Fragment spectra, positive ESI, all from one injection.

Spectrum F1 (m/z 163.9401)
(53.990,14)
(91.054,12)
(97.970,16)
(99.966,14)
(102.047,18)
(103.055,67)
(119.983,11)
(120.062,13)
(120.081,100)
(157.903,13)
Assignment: No confident match or formula. Eluted at 31 s.

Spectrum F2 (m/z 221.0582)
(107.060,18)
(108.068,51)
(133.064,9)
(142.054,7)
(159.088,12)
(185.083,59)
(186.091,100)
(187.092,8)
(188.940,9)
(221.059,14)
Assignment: Peaks explained: 185.083 C10H9N4+, 107.060 C6H7N2+. C10H10ClN4+; most likely C10H9ClN4 as [M+H]+. No structure assigned. Eluted at 32 s.

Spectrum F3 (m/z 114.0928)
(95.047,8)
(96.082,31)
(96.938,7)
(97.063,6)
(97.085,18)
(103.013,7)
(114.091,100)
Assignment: Precursor loses H2O to 96.082. By mass alone: 96.082 C6H10N+. Eluted at 55 s.

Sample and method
Species: Homo sapiens
Acquired on: maXis
Run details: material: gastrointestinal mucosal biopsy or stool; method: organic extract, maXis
Project: Human dataset
